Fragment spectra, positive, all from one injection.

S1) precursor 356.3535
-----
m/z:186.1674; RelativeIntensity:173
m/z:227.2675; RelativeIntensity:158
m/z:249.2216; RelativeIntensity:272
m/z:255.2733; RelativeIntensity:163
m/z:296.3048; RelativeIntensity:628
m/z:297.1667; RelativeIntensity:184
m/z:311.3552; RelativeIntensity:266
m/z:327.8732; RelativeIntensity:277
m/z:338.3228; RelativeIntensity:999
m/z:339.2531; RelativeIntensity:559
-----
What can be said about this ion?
Tentative composition C22H46NO2+. Much of the strong signal is not assigned to this ion. Elutes at 5.0 min.

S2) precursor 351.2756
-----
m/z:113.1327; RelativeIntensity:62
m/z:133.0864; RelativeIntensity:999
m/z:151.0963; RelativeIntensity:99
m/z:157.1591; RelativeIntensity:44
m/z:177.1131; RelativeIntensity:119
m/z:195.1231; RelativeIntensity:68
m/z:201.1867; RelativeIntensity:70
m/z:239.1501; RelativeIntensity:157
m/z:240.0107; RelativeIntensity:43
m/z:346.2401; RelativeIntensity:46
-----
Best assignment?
Tentatively 3,6,9,12,15-Pentaoxatricosan-1-ol, CCCCCCCCOCCOCCOCCOCCOCCO (C18H38O6, [M+H]+). Class: Organooxygen compounds. Confidence 0.70. Elutes at 4.8 min.
Fragment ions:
239.1501 C10H23O6+ (C8H16 lost)
201.1867 C12H25O2+ (C6H14O4 lost)
195.1231 C8H19O5+ (C10H20O lost)
177.1131 C8H17O4+ (C10H22O2 lost)
157.1591 C10H21O+ (C8H18O5 lost)
151.0963 C6H15O4+
133.0864 C6H13O3+
113.1327 C8H17+
Chance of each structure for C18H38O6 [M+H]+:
3,6,9,12,15-Pentaoxatricosan-1-ol, CCCCCCCCOCCOCCOCCOCCOCCO 0.70
not listed 0.30

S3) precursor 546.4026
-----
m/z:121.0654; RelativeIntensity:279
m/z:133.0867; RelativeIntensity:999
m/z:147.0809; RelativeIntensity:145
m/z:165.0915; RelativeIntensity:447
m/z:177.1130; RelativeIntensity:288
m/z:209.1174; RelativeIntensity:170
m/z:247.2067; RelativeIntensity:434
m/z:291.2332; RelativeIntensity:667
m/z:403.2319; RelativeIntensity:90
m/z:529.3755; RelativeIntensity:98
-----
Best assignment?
[M+NH4]+ of C29H52O8; a weak lead is CCCCCCCCCc1ccc(OCCOCCOCCOCCOCCOCCOCCO)cc1 or something close to it. Confidence 0.51. Elutes at 5.3 min.
Fragment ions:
529.3755 C29H53O8+ (NH3 lost)
291.2332 C19H31O2+
247.2067 C17H27O+
209.1174 C12H17O3+
165.0915 C10H13O2+
147.0809 C10H11O+
121.0654 C8H9O+
Chance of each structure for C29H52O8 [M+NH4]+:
CCCCCCCCCc1ccc(OCCOCCOCCOCCOCCOCCOCCO)cc1 0.21
CCCCCCC(C)(C)c1ccc(OCCOCCOCCOCCOCCOCCOCCO)cc1 0.17
not listed 0.62

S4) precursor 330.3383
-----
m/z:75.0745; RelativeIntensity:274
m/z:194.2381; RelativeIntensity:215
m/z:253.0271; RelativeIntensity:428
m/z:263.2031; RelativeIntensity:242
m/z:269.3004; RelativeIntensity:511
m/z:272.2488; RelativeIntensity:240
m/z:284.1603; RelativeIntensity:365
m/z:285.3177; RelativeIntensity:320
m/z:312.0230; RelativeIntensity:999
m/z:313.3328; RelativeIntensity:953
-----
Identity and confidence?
Tentative composition C20H44NO2+. A better scan would help confirm this. Much of the strong signal is not assigned to this ion. Elutes at 3.5 min.

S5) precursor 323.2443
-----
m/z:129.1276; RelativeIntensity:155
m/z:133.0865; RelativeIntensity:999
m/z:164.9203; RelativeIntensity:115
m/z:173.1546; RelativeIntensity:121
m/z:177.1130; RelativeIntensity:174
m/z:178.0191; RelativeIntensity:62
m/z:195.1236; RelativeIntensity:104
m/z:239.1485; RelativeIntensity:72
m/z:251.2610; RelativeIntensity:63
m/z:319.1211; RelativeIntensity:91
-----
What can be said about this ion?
Tentative composition C16H35O6+. This ion alone may not settle the call. Confidence 0.65. Elutes at 3.7 min.
Fragment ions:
195.1236 C8H19O5+ (C8H16O lost)
177.1130 C8H17O4+ (C8H18O2 lost)
173.1546 C10H21O2+ (C6H14O4 lost)
133.0865 C6H13O3+ (C10H22O3 lost)
129.1276 C8H17O+ (C8H18O5 lost)

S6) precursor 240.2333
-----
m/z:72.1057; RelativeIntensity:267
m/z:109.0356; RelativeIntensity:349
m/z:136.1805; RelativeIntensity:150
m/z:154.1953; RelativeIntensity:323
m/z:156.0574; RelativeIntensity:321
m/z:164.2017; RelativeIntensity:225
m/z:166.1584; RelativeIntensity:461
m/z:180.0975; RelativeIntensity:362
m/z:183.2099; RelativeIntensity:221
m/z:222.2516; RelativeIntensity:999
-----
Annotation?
Tentative composition C15H30NO+. A better scan would help confirm this. Much of the strong signal is not assigned to this ion. Elutes at 5.9 min.

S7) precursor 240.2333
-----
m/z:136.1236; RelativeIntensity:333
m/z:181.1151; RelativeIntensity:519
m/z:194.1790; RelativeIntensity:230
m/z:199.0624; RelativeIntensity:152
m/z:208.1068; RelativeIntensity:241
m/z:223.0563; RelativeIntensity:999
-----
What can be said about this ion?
Tentative composition C15H30NO+. A better scan would help confirm this. Much of the strong signal is not assigned to this ion. Elutes at 5.1 min.

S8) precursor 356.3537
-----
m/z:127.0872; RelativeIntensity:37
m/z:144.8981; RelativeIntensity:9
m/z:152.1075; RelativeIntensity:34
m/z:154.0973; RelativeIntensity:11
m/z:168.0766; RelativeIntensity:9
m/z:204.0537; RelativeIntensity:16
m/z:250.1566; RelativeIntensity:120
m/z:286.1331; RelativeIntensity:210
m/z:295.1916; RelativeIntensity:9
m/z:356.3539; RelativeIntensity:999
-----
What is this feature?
Tentative composition C22H46NO2+. A better scan would help confirm this. Elutes at 3.3 min.

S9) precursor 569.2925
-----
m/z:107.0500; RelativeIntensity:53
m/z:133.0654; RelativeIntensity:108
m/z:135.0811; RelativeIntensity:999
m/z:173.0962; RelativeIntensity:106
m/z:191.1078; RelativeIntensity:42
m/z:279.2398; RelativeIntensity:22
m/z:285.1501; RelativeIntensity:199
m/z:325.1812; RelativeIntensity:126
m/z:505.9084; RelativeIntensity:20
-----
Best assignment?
[M+H]+ of C36H40O6; a weak lead is CC(C)(c1ccc(O)cc1)c1ccc(OCC(O)COc2ccc(C(C)(C)c3ccc(OCC4CO4)cc3)cc2)cc1 or something close to it. Class: Benzene and substituted derivatives. Confidence 0.51. Elutes at 5.4 min.
Fragment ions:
325.1812 C21H25O3+
285.1501 C18H21O3+
191.1078 C12H15O2+
173.0962 C12H13O+
135.0811 C9H11O+
133.0654 C9H9O+
107.0500 C7H7O+
Chance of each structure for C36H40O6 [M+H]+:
CC1(C)c2ccc(cc2)OCC(O)COc2ccc(cc2)C(C)(C)c2ccc(cc2)OCC(O)COc2ccc1cc2 0.30
CC(C)(c1ccc(O)cc1)c1ccc(OCC(O)COc2ccc(C(C)(C)c3ccc(OCC4CO4)cc3)cc2)cc1 0.25
not listed 0.45

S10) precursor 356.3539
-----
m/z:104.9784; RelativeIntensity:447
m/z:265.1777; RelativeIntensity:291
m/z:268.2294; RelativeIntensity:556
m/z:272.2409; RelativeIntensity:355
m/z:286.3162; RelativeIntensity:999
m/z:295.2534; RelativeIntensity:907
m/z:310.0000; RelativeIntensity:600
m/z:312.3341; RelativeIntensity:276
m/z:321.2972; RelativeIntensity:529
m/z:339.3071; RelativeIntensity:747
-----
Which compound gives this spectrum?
Tentative composition C22H46NO2+. Much of the strong signal is not assigned to this ion. Elutes at 3.7 min.

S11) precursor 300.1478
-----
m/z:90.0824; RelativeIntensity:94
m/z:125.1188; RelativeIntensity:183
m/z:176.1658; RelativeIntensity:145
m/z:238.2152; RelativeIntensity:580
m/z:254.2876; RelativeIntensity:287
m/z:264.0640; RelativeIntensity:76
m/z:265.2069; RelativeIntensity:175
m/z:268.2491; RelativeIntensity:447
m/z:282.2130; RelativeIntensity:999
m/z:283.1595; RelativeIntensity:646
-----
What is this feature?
Tentative composition C14H23ClN3O2+. A better scan would help confirm this. Much of the strong signal is not assigned to this ion. Elutes at 4.4 min.

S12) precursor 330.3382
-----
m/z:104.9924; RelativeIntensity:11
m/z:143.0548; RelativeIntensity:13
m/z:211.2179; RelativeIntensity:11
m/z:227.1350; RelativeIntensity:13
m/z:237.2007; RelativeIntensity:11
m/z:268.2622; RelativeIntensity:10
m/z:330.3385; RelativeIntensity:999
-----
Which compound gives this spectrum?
Tentative composition C20H44NO2+. Elutes at 3.4 min.

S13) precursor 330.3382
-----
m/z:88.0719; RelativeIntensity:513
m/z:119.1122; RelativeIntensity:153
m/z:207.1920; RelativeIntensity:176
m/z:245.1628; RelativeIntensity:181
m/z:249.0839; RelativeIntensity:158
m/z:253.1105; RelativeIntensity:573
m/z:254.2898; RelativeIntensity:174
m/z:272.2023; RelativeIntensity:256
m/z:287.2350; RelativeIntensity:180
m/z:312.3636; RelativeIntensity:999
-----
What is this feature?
Tentative composition C20H44NO2+. Much of the strong signal is not assigned to this ion. Elutes at 3.4 min.

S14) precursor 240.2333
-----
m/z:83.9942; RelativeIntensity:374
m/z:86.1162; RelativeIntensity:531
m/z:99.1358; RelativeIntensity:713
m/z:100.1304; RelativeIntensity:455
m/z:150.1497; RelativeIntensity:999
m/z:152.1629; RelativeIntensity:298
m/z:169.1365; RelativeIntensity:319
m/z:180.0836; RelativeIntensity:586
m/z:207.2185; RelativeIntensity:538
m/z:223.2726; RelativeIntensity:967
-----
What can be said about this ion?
Tentative composition C15H30NO+. A better scan would help confirm this. Much of the strong signal is not assigned to this ion. Elutes at 4.8 min.

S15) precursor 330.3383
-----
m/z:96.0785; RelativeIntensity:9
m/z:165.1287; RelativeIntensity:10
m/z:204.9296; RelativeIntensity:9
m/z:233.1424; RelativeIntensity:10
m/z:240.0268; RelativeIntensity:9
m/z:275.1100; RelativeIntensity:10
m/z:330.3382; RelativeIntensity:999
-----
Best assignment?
Tentative composition C20H44NO2+. A better scan would help confirm this. Elutes at 4.3 min.

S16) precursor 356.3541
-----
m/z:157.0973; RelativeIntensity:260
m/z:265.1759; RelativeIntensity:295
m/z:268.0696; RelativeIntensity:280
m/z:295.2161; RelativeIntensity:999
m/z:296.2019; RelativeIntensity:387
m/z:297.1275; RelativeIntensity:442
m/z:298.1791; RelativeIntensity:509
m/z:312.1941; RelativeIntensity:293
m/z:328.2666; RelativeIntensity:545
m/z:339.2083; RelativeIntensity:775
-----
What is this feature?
Tentative composition C22H46NO2+. Much of the strong signal is not assigned to this ion. Elutes at 4.3 min.

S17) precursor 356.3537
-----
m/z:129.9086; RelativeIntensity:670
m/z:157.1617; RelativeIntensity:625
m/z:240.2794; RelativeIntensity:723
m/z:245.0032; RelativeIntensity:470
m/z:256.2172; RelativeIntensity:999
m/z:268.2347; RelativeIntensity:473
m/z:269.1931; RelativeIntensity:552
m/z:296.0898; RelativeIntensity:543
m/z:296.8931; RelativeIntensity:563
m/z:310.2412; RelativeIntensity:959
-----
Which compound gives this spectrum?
Tentative composition C22H46NO2+. Much of the strong signal is not assigned to this ion. Elutes at 5.2 min.

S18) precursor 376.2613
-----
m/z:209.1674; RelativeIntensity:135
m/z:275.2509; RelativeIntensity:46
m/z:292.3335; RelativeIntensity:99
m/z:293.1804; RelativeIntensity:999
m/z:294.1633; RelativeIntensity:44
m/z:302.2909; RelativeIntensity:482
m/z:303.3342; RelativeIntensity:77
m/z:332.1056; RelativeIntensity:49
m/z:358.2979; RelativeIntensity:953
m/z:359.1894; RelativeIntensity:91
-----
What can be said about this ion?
Tentative composition C21H34N3O3+. This ion alone may not settle the call. Much of the strong signal is not assigned to this ion. Elutes at 3.4 min.

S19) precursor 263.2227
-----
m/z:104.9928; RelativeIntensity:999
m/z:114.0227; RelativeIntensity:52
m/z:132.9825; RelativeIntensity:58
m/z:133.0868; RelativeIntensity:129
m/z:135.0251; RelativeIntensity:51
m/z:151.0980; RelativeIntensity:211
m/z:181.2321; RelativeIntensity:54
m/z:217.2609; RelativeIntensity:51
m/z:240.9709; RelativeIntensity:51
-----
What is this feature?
Ion formula C14H31O4+; adduct and structure open. A better scan would help confirm this. Much of the strong signal is not assigned to this ion. Elutes at 5.0 min.

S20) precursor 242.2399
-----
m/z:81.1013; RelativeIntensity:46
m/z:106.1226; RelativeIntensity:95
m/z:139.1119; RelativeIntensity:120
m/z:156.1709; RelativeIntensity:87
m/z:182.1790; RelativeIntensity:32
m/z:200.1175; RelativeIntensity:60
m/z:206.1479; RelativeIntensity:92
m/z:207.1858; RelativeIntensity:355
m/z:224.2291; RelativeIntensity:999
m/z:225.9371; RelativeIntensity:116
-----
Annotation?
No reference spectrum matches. No formula scored well. Mass differences fit H2O to 224.2291. Elutes at 5.1 min.

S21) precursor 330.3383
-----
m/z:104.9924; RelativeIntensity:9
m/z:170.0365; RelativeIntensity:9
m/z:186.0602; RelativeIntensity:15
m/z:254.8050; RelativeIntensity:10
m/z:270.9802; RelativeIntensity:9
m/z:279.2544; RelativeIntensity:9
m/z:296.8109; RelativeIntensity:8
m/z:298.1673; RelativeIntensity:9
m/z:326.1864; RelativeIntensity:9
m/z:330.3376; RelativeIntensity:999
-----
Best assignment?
Tentative composition C20H44NO2+. Elutes at 4.5 min.

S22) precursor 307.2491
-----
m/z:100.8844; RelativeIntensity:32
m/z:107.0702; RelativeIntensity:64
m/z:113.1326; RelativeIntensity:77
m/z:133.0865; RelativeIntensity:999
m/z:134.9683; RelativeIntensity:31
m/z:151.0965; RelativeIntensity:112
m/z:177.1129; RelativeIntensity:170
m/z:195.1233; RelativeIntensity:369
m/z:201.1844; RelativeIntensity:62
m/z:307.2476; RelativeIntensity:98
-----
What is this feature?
[M+H]+ of C16H34O5, probably CCCCCCCCOCCOCCOCCOCCO. Class: Organooxygen compounds. Confidence 0.82. Elutes at 4.9 min.
Fragment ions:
307.2476 C16H35O5+ precursor
195.1233 C8H19O5+ (*OCCOCCOCCOCCO)
177.1129 C8H17O4+ (*CCOCCOCCOCCO)
151.0965 C6H15O4+ (*OCCOCCOCCO)
133.0865 C6H13O3+ (*CCOCCOCCO)
113.1326 C8H17+ (*CCCCCCCC)
107.0702 C4H11O3+ (*OCCOCCO)
Chance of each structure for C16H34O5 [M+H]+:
CCCCCCCCOCCOCCOCCOCCO 0.82
not listed 0.18

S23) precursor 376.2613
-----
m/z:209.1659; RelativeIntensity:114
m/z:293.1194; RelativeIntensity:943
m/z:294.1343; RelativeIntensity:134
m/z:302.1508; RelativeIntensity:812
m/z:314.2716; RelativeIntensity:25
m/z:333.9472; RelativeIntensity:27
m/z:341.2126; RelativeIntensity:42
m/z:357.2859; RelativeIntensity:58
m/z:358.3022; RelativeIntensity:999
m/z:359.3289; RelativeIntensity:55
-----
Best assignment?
Tentative composition C21H34N3O3+. A better scan would help confirm this. Much of the strong signal is not assigned to this ion. Elutes at 3.9 min.

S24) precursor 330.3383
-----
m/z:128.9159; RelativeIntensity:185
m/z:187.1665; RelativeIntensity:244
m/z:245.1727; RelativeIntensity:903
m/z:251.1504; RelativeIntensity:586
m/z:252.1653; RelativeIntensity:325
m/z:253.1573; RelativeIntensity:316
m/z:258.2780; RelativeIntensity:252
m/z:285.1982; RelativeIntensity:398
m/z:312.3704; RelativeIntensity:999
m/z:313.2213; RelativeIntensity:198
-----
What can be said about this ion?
Tentative composition C20H44NO2+. Much of the strong signal is not assigned to this ion. Elutes at 4.3 min.

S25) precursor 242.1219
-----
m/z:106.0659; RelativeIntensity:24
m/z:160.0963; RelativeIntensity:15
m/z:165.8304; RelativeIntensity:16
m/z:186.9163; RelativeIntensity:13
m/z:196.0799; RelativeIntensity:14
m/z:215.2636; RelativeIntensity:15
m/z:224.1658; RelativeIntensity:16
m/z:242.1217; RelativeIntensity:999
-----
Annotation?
Tentative composition C12H20NO2S+. Elutes at 3.4 min.

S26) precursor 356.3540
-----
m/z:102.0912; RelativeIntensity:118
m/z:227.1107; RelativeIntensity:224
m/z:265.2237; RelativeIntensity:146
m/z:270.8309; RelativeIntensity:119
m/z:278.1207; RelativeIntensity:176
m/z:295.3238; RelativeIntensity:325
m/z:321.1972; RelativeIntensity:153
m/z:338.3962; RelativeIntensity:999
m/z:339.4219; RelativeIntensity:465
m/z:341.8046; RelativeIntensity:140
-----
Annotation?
Tentative composition C22H46NO2+. Much of the strong signal is not assigned to this ion. Elutes at 4.0 min.

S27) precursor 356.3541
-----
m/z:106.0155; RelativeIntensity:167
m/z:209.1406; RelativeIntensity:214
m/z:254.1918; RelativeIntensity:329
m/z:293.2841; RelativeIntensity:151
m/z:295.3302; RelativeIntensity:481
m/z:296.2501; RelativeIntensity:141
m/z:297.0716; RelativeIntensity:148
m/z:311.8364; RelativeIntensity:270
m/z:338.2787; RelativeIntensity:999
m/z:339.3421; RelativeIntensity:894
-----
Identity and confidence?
Tentative composition C22H46NO2+. A better scan would help confirm this. Much of the strong signal is not assigned to this ion. Elutes at 4.1 min.

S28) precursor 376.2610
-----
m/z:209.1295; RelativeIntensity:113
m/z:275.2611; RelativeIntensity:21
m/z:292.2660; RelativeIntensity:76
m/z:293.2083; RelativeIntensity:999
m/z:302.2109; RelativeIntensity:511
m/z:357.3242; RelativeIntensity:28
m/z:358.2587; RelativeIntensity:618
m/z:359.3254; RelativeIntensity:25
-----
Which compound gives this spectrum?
Tentative composition C21H34N3O3+. A better scan would help confirm this. Elutes at 3.8 min.

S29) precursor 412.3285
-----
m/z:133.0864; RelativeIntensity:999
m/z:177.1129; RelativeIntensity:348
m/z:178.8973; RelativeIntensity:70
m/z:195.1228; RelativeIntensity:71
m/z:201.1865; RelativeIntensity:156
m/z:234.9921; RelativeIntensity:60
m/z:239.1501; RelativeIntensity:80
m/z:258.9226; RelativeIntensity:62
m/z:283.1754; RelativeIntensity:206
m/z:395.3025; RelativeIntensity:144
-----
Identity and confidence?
Tentatively CCCCCCCCOCCOCCOCCOCCOCCOCCO (C20H42O7, [M+NH4]+). Class: Organooxygen compounds. Confidence 0.52. Elutes at 4.7 min.
Fragment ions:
395.3025 C20H43O7+ (NH3 lost)
283.1754 C12H27O7+ (C8H19N lost)
239.1501 C10H23O6+ (C10H23NO lost)
201.1865 C12H25O2+
195.1228 C8H19O5+
177.1129 C8H17O4+
133.0864 C6H13O3+
Chance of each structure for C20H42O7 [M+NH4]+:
CCCCCCCCOCCOCCOCCOCCOCCOCCO 0.52
not listed 0.48

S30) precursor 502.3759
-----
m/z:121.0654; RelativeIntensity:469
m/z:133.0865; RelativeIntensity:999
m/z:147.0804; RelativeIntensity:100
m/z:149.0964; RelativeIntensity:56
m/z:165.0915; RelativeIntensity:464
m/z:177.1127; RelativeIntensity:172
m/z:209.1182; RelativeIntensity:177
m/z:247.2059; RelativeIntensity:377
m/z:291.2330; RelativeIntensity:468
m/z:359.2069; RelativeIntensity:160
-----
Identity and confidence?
[M+NH4]+ of C27H48O7; a weak lead is CCCCCCCCCc1ccc(OCCOCCOCCOCCOCCOCCO)cc1 or something close to it. Class: Benzene and substituted derivatives. Confidence 0.51. Elutes at 5.7 min.
Fragment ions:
359.2069 C18H31O7+ (C9H21N lost)
247.2059 C17H27O+
209.1182 C12H17O3+
165.0915 C10H13O2+
149.0964 C10H13O+
147.0804 C10H11O+
121.0654 C8H9O+
Chance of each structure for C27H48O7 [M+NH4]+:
CCCCCCCCCc1ccc(OCCOCCOCCOCCOCCOCCO)cc1 0.37
CCCCCCC(C)(C)c1ccc(OCCOCCOCCOCCOCCOCCO)cc1 0.29
CCC(C)CCC(CC)c1ccc(OCCOCCOCCOCCOCCOCCO)cc1 0.04
not listed 0.30

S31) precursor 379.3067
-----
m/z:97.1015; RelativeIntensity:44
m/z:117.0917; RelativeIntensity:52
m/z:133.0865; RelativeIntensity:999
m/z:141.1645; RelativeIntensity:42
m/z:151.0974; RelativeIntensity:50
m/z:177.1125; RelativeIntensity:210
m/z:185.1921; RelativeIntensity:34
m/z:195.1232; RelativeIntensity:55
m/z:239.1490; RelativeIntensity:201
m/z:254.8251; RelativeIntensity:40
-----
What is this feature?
[M+H]+ of C20H42O6; a weak lead is 2-[2-[2-[2-(2-decoxyethoxy)ethoxy]ethoxy]ethoxy]ethanol, CCCCCCCCCCOCCOCCOCCOCCOCCO or something close to it. Class: Organooxygen compounds. Confidence 0.58. Elutes at 6.3 min.
Fragment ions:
239.1490 C10H23O6+ (C10H20 lost)
195.1232 C8H19O5+ (C12H24O lost)
177.1125 C8H17O4+
151.0974 C6H15O4+
141.1645 C10H21+
133.0865 C6H13O3+
117.0917 C6H13O2+
97.1015 C7H13+
Chance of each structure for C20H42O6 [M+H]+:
2-[2-[2-[2-(2-decoxyethoxy)ethoxy]ethoxy]ethoxy]ethanol, CCCCCCCCCCOCCOCCOCCOCCOCCO 0.58
CCCCCCC(C)CCOCCOCCOCCOCCOCCO 0.03
CCCCCC(C)CCCOCCOCCOCCOCCOCCO 0.03
not listed 0.36

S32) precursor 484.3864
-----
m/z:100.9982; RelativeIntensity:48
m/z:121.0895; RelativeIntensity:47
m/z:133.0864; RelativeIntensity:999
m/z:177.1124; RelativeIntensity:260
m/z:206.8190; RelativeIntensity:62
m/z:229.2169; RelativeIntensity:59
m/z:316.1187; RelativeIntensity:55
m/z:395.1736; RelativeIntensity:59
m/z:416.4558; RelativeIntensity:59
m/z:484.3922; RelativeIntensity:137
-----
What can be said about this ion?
[M+NH4]+ of C24H50O8; a weak lead is CCCCCCCCCCOCCOCCOCCOCCOCCOCCOCCO or something close to it. Class: Organooxygen compounds. Confidence 0.50. Elutes at 6.2 min.
Fragment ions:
484.3922 C24H54NO8+ precursor
229.2169 C14H29O2+
177.1124 C8H17O4+
133.0864 C6H13O3+
Chance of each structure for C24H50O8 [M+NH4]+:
CCCCCCCCCCOCCOCCOCCOCCOCCOCCOCCO 0.50
CC(C)CCCCCCCOCCOCCOCCOCCOCCOCCOCCO 0.04
not listed 0.46

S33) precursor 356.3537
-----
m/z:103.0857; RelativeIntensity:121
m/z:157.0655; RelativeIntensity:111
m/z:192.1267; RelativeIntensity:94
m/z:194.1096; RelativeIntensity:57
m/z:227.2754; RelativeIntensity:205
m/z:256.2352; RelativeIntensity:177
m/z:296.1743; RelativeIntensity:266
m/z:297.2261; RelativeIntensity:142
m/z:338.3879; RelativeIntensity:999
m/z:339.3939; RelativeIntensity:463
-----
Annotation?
Ion formula C22H46NO2+; adduct and structure open. Much of the strong signal is not assigned to this ion. Elutes at 4.7 min.

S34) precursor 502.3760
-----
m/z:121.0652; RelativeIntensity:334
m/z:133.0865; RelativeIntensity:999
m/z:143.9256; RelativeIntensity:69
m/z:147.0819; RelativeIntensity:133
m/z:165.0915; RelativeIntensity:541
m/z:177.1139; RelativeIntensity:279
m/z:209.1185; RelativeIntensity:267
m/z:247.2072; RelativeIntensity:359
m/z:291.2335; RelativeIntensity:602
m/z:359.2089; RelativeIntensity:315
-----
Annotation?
[M+NH4]+ of C27H48O7; a weak lead is CCCCCCCCCc1ccc(OCCOCCOCCOCCOCCOCCO)cc1 or something close to it. Class: Benzene and substituted derivatives. Confidence 0.51. Elutes at 5.3 min.
Fragment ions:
359.2089 C18H31O7+ (C9H21N lost)
247.2072 C17H27O+
209.1185 C12H17O3+
165.0915 C10H13O2+
147.0819 C10H11O+
121.0652 C8H9O+
Chance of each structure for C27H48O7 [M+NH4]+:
CCCCCCCCCc1ccc(OCCOCCOCCOCCOCCOCCO)cc1 0.37
CCCCCCC(C)(C)c1ccc(OCCOCCOCCOCCOCCOCCO)cc1 0.29
CCC(C)CCC(CC)c1ccc(OCCOCCOCCOCCOCCOCCO)cc1 0.04
not listed 0.30

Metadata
Species: Homo sapiens
Instrument: LTQ Orbitrap Velos
Preparation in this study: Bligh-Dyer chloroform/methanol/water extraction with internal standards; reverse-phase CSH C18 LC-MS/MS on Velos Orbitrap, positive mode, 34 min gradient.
Time: 48 h
Material: cells
Strain: HEK293T
Title: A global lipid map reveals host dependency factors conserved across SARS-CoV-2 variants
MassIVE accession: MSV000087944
